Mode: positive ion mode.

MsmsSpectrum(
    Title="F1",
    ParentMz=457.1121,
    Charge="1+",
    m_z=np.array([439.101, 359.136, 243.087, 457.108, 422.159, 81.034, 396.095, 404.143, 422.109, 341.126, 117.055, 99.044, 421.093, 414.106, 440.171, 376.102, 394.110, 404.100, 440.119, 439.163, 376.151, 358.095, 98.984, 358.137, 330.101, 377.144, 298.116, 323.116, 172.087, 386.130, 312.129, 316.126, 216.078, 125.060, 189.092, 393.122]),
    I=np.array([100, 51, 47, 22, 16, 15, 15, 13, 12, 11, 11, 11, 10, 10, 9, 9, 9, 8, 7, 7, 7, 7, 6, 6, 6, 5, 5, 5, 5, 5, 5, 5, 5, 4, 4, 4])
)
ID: [M+H]+ of C17H21N4O9P, probably flavin mononucleotide, Cc1cc2nc3c(O)nc(=O)nc-3n(CC(O)C(O)C(O)COP(=O)(O)O)c2cc1C. Likely class: Pteridines and derivatives. (p = 0.84). RT 3.3 min.
Candidates for C17H21N4O9P [M+H]+, with the chance of each: flavin mononucleotide, Cc1cc2nc3c(O)nc(=O)nc-3n(CC(O)C(O)C(O)COP(=O)(O)O)c2cc1C 0.84 | Cc1cc2nc3c(=O)[nH]c(=O)nc-3n(CC(O)C(OP(=O)(O)O)C(O)CO)c2cc1C 0.03 | something else 0.13
Annotated peaks: 457.108 = precursor | 439.101 = C17H20N4O8P+ loss of H2O | 414.106 = C16H21N3O8P+ loss of HNCO | 396.095 = C16H19N3O7P+ loss of CH3NO2 | 359.136 = C17H19N4O5+ loss of H3PO4 | 341.126 = C15H22N2O5P+ | 330.101 = C16H17N3O3P+ | 323.116 = C15H20N2O4P+ | 216.078 = C11H10N3O2+ | 189.092 = C12H13O2+ | 172.087 = C10H10N3+ | 125.060 = C7H9O2+ | 117.055 = C5H9O3+ | 99.044 = C5H7O2+ | 98.984 = H4O4P+ | 81.034 = C5H5O+

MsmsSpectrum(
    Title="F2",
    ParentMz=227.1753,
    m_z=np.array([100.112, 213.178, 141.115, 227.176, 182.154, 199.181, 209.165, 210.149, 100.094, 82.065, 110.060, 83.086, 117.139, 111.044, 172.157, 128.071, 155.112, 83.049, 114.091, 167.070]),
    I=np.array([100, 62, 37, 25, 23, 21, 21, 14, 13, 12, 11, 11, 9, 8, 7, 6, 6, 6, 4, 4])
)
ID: Tentatively 1,8-diazacyclotetradecane-2,7-dione, O=C1CCCCC(=O)NCCCCCCN1 (C12H22N2O2, [M+H]+). (p = 0.56). RT 4.5 min.
Candidates for C12H22N2O2 [M+H]+, with the chance of each: 1,8-diazacyclotetradecane-2,7-dione, O=C1CCCCC(=O)NCCCCCCN1 0.56 | something else 0.44
Annotated peaks: 227.176 = precursor | 210.149 = C12H20NO2+ loss of NH3 | 209.165 = C12H21N2O+ loss of H2O | 199.181 = C11H23N2O+ loss of CO | 182.154 = C11H20NO+ loss of CH3NO | 128.071 = C6H10NO2+ loss of C6H13N | 117.139 = C6H17N2+ | 114.091 = C6H12NO+ | 111.044 = C6H7O2+ | 110.060 = C6H8NO+ | 100.112 = C6H14N+ | 83.086 = C6H11+ | 83.049 = C5H7O+ | 82.065 = C5H8N+

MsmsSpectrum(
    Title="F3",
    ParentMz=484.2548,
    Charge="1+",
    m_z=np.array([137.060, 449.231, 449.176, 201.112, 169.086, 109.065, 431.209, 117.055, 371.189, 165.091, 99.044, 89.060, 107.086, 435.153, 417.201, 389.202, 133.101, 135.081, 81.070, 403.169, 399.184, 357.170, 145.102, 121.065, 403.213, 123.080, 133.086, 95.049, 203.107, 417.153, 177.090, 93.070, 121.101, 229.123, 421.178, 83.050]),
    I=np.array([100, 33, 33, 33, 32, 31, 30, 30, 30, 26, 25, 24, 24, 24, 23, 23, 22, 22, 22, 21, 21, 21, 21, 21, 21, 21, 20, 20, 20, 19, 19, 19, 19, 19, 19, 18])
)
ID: Best ion formula, uncertain: C24H38NO9+. (p = 0.56). RT 7.2 min.
Annotated peaks: 403.213 = C23H31O6+ loss of CH7NO3 | 357.170 = C21H25O5+ | 229.123 = C15H17O2+ | 203.107 = C13H15O2+ | 201.112 = C10H17O4+ | 177.090 = C11H13O2+ | 169.086 = C9H13O3+ | 165.091 = C10H13O2+ | 145.102 = C11H13+ | 137.060 = C8H9O2+ | 135.081 = C9H11O+ | 133.101 = C10H13+ | 133.086 = C6H13O3+ | 123.080 = C8H11O+ | 121.101 = C9H13+ | 121.065 = C8H9O+ | 117.055 = C5H9O3+ | 109.065 = C7H9O+ | 107.086 = C8H11+ | 99.044 = C5H7O2+ | 95.049 = C6H7O+ | 93.070 = C7H9+ | 89.060 = C4H9O2+ | 83.050 = C5H7O+ | 81.070 = C6H9+

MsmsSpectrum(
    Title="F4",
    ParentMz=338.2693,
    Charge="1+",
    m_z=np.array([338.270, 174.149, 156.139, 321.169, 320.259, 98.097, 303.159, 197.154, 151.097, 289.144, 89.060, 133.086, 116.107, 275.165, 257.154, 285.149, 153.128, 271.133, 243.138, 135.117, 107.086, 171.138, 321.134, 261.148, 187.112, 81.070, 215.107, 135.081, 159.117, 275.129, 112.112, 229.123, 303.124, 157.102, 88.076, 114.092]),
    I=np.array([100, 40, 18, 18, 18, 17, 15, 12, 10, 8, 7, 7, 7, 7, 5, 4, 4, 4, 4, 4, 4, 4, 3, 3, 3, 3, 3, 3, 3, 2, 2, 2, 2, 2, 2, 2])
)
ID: Likely formula C20H35NO3 ([M+H]+, ion C20H36NO3+). (p = 0.82). RT 7.4 min.
Annotated peaks: 338.270 = precursor | 320.259 = C20H34NO2+ loss of H2O | 197.154 = C12H21O2+ | 174.149 = C9H20NO2+ | 171.138 = C10H19O2+ | 159.117 = C12H15+ | 157.102 = C12H13+ | 156.139 = C9H18NO+ | 153.128 = C10H17O+ | 135.117 = C10H15+ | 135.081 = C9H11O+ | 116.107 = C6H14NO+ | 114.092 = C6H12NO+ | 112.112 = C7H14N+ | 107.086 = C8H11+ | 98.097 = C6H12N+ | 88.076 = C4H10NO+ | 81.070 = C6H9+

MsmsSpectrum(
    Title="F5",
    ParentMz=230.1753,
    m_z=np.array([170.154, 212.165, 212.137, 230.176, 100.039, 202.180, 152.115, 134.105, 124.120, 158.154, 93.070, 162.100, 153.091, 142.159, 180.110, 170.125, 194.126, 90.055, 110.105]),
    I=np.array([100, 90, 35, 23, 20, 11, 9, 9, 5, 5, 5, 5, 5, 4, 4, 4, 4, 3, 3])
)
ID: Likely formula C12H23NO3 ([M+H]+, ion C12H24NO3+). (p = 0.89). RT 7.9 min.
Annotated peaks: 230.176 = precursor | 212.165 = C12H22NO2+ loss of H2O | 202.180 = C11H24NO2+ loss of CO | 170.154 = C10H20NO+ loss of C2H4O2 | 158.154 = C9H20NO+ loss of C3H4O2 | 153.091 = C9H13O2+ loss of C3H11NO | 142.159 = C9H20N+ loss of C3H4O3 | 100.039 = C4H6NO2+ | 93.070 = C7H9+

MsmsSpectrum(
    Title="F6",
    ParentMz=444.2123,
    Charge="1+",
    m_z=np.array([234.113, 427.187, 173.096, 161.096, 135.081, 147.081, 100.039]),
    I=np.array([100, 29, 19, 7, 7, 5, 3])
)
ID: [M+NH4]+ of C23H26N2O6, probably CC(C)(c1ccc(OCC2CNC(=O)O2)cc1)c1ccc(OCC2CNC(=O)O2)cc1. Likely class: Benzene and substituted derivatives. (p = 0.71). RT 7.9 min.
Candidates for C23H26N2O6 [M+NH4]+, with the chance of each: CC(C)(c1ccc(OCC2CNC(=O)O2)cc1)c1ccc(OCC2CNC(=O)O2)cc1 0.71 | something else 0.29
Annotated peaks: 427.187 = C23H27N2O6+ loss of NH3 | 234.113 = C13H16NO3+ | 173.096 = C12H13O+ | 161.096 = C11H13O+ | 147.081 = C10H11O+ | 135.081 = C9H11O+

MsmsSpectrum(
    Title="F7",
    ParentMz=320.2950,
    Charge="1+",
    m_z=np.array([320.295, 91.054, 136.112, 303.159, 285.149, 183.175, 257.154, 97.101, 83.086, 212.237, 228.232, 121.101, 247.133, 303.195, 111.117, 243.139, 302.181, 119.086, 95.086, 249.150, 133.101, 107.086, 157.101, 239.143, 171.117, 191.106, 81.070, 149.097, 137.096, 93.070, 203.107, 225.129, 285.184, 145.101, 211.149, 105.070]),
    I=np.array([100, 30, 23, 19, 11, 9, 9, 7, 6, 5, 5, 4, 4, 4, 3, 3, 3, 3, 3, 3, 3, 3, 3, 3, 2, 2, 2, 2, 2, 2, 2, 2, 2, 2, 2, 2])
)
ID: Likely formula C21H38NO ([M]+, ion C21H38NO+). Likely class: Benzene and substituted derivatives. (p = 0.74). RT 8.3 min.
Annotated peaks: 320.295 = precursor | 228.232 = C14H30NO+ loss of C7H8 | 212.237 = C14H30N+ | 183.175 = C12H23O+ | 171.117 = C13H15+ | 157.101 = C12H13+ | 149.097 = C10H13O+ | 145.101 = C11H13+ | 137.096 = C9H13O+ | 136.112 = C9H14N+ | 133.101 = C10H13+ | 121.101 = C9H13+ | 119.086 = C9H11+ | 111.117 = C8H15+ | 107.086 = C8H11+ | 105.070 = C8H9+ | 97.101 = C7H13+ | 95.086 = C7H11+ | 93.070 = C7H9+ | 91.054 = C7H7+ | 83.086 = C6H11+ | 81.070 = C6H9+

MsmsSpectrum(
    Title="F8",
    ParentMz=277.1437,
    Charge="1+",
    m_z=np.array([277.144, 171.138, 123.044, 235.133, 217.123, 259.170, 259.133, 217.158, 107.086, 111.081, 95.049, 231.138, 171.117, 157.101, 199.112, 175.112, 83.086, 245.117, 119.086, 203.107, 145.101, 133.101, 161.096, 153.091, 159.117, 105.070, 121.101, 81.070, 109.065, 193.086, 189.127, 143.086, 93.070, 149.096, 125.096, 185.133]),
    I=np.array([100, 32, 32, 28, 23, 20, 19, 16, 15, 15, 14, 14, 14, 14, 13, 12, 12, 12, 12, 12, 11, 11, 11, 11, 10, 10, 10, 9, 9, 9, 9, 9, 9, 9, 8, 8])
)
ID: Ion formula C16H21O4+; adduct and structure open. (p = 0.99). RT 8.7 min.
Annotated peaks: 277.144 = precursor | 259.133 = C16H19O3+ loss of H2O | 245.117 = C15H17O3+ loss of CH4O | 235.133 = C14H19O3+ loss of C2H2O | 231.138 = C15H19O2+ loss of CH2O2 | 217.123 = C14H17O2+ loss of C2H4O2 | 203.107 = C13H15O2+ loss of C3H6O2 | 199.112 = C14H15O+ loss of C2H6O3 | 193.086 = C11H13O3+ loss of C5H8O | 189.127 = C13H17O+ loss of C3H4O3 | 185.133 = C14H17+ loss of C2H4O4 | 175.112 = C12H15O+ | 171.117 = C13H15+ | 161.096 = C11H13O+ | 159.117 = C12H15+ | 157.101 = C12H13+ | 153.091 = C9H13O2+ | 149.096 = C10H13O+ | 145.101 = C11H13+ | 143.086 = C11H11+ | 133.101 = C10H13+ | 125.096 = C8H13O+ | 123.044 = C7H7O2+ | 121.101 = C9H13+ | 119.086 = C9H11+ | 111.081 = C7H11O+ | 109.065 = C7H9O+ | 107.086 = C8H11+ | 105.070 = C8H9+ | 95.049 = C6H7O+ | 93.070 = C7H9+ | 83.086 = C6H11+ | 81.070 = C6H9+

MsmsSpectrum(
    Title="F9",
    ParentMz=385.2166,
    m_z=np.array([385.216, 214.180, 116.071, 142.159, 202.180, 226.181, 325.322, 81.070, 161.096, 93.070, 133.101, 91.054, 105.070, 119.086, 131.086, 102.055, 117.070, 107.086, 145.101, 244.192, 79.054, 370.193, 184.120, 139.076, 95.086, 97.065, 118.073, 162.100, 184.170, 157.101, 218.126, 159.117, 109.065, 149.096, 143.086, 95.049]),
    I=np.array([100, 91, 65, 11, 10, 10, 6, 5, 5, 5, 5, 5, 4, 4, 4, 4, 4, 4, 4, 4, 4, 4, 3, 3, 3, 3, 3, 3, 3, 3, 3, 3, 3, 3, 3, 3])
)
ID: By mass alone: 142.159 C9H20N+, 133.101 C10H13+, 116.071 C5H10NO2+, 93.070 C7H9+, 91.054 C7H7+, 81.070 C6H9+. RT 8.9 min.

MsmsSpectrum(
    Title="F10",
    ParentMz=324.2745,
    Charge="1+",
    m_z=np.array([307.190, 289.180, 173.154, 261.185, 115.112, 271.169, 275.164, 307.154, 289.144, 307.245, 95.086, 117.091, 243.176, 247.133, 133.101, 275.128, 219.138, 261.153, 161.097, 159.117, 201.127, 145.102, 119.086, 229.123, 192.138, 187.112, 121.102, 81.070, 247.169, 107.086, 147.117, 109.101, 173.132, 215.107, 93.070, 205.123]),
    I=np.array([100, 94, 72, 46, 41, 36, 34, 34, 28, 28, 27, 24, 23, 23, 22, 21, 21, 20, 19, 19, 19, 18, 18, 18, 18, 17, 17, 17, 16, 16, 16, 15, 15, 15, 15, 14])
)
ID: Ion formula C16H38NO5+; adduct and structure open. Another ion of the same compound would help confirm this. Much of the strong signal is not assigned to this ion. RT 9.0 min.

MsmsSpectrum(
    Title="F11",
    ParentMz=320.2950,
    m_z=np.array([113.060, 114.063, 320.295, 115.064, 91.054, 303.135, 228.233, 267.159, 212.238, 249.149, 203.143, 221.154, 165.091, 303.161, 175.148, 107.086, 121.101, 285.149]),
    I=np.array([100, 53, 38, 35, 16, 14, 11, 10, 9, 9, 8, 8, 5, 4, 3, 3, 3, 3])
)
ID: Best ion formula, uncertain: C21H38NO+. Possibly formed in the source. Much of the strong signal is not assigned to this ion. RT 9.3 min.

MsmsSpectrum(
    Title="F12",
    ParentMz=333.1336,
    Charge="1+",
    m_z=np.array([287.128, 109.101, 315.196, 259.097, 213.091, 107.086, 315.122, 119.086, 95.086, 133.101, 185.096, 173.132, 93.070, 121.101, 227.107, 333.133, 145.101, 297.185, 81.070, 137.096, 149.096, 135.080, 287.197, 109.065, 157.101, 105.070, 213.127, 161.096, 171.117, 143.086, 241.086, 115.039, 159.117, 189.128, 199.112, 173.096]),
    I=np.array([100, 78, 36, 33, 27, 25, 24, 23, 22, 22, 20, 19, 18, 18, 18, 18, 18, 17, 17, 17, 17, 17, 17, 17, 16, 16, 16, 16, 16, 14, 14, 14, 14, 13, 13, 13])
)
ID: Likely formula C18H20O6 ([M+H]+, ion C18H21O6+). (p = 0.85). RT 9.4 min.
Annotated peaks: 333.133 = precursor | 315.122 = C18H19O5+ loss of H2O | 287.128 = C17H19O4+ loss of CH2O2 | 259.097 = C15H15O4+ loss of C3H6O2 | 241.086 = C15H13O3+ loss of C3H8O3 | 227.107 = C15H15O2+ | 213.127 = C15H17O+ | 213.091 = C14H13O2+ | 199.112 = C14H15O+ | 189.128 = C13H17O+ | 185.096 = C13H13O+ | 173.132 = C13H17+ | 173.096 = C12H13O+ | 171.117 = C13H15+ | 161.096 = C11H13O+ | 159.117 = C12H15+ | 157.101 = C12H13+ | 149.096 = C10H13O+ | 145.101 = C11H13+ | 143.086 = C11H11+ | 137.096 = C9H13O+ | 135.080 = C9H11O+ | 133.101 = C10H13+ | 121.101 = C9H13+ | 119.086 = C9H11+ | 115.039 = C5H7O3+ | 109.101 = C8H13+ | 109.065 = C7H9O+ | 107.086 = C8H11+ | 105.070 = C8H9+ | 95.086 = C7H11+ | 93.070 = C7H9+ | 81.070 = C6H9+

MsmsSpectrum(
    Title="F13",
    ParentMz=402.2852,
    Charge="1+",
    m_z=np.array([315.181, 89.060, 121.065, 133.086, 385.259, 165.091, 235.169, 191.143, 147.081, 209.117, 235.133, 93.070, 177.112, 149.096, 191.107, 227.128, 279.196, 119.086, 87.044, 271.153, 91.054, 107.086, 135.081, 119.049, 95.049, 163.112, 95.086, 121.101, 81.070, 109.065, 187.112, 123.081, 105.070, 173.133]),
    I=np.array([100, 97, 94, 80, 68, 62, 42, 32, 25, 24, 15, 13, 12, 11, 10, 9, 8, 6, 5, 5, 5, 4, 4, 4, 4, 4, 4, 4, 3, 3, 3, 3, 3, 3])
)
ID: Tentatively CCC(C)(C)c1ccc(OCCOCCOCCOCCOCCO)cc1 or a related isomer (C21H36O6, [M+NH4]+). Likely class: Benzene and substituted derivatives. (p = 0.50). RT 9.6 min.
Candidates for C21H36O6 [M+NH4]+, with the chance of each: CCC(C)(C)c1ccc(OCCOCCOCCOCCOCCO)cc1 0.11 | something else 0.89
Annotated peaks: 385.259 = C21H37O6+ loss of NH3 | 315.181 = C16H27O6+ loss of C5H13N | 227.128 = C12H19O4+ | 209.117 = C12H17O3+ | 191.143 = C13H19O+ | 191.107 = C12H15O2+ | 165.091 = C10H13O2+ | 163.112 = C11H15O+ | 149.096 = C10H13O+ | 147.081 = C10H11O+ | 135.081 = C9H11O+ | 121.065 = C8H9O+ | 119.086 = C9H11+ | 119.049 = C8H7O+ | 107.086 = C8H11+ | 95.086 = C7H11+ | 95.049 = C6H7O+ | 93.070 = C7H9+ | 91.054 = C7H7+ | 87.044 = C4H7O2+

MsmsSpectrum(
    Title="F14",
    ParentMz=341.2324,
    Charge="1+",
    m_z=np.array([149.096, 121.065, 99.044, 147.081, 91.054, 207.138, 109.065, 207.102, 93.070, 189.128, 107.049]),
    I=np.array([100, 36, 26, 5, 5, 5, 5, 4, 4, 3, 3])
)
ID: Best ion formula, uncertain: C19H33O5+. (p = 0.69). RT 9.7 min.
Annotated peaks: 207.138 = C13H19O2+ | 149.096 = C10H13O+ | 147.081 = C10H11O+ | 121.065 = C8H9O+ | 109.065 = C7H9O+ | 99.044 = C5H7O2+ | 91.054 = C7H7+

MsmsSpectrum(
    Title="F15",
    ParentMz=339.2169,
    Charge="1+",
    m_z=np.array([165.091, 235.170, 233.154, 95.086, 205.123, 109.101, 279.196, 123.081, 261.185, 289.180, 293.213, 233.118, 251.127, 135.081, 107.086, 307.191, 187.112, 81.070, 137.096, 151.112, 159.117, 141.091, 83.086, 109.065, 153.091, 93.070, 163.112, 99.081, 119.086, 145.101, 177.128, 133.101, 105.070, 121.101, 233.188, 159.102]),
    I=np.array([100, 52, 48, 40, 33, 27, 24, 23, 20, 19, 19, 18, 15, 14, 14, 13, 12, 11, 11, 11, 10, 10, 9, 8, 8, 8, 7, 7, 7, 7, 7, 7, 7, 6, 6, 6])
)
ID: Likely formula C19H30O5 ([M+H]+, ion C19H31O5+). (p = 0.88). RT 9.8 min.
Annotated peaks: 307.191 = C18H27O4+ loss of CH4O | 289.180 = C18H25O3+ loss of CH6O2 | 279.196 = C17H27O3+ loss of C2H4O2 | 261.185 = C17H25O2+ loss of C2H6O3 | 251.127 = C14H19O4+ loss of C5H12O | 235.170 = C15H23O2+ | 233.154 = C15H21O2+ | 205.123 = C13H17O2+ | 177.128 = C12H17O+ | 165.091 = C10H13O2+ | 163.112 = C11H15O+ | 159.117 = C12H15+ | 159.102 = C8H15O3+ | 153.091 = C9H13O2+ | 151.112 = C10H15O+ | 145.101 = C11H13+ | 141.091 = C8H13O2+ | 137.096 = C9H13O+ | 135.081 = C9H11O+ | 133.101 = C10H13+ | 123.081 = C8H11O+ | 121.101 = C9H13+ | 119.086 = C9H11+ | 109.101 = C8H13+ | 109.065 = C7H9O+ | 107.086 = C8H11+ | 105.070 = C8H9+ | 99.081 = C6H11O+ | 95.086 = C7H11+ | 93.070 = C7H9+ | 83.086 = C6H11+ | 81.070 = C6H9+

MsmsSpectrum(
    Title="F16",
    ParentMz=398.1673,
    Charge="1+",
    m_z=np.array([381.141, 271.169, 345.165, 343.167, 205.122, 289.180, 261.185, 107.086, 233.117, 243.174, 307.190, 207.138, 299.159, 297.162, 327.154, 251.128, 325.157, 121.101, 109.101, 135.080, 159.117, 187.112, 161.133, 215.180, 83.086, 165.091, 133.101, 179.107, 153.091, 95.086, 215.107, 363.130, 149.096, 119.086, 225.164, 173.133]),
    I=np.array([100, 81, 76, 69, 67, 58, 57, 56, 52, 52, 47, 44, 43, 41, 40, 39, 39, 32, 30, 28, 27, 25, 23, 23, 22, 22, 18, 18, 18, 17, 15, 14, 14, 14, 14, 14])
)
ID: Losses from the precursor: NH3 to 381.141, H2O + NH3 to 363.130. By mass alone: 173.133 C13H17+, 165.091 C10H13O2+, 161.133 C12H17+, 159.117 C12H15+, 153.091 C9H13O2+, 149.096 C10H13O+, 135.080 C9H11O+, 133.101 C10H13+, 121.101 C9H13+, 119.086 C9H11+, 109.101 C8H13+, 107.086 C8H11+, 95.086 C7H11+, 83.086 C6H11+. RT 10.1 min.

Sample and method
Source given for the study: Ocean Environmental Samples
Mass spectrometer: Q Exactive
Study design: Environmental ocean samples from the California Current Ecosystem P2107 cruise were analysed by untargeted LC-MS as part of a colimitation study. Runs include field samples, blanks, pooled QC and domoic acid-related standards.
This injection: method: Q Exactive
Study: 220420 CCEP2107Colimitation EnvMetabOrbi
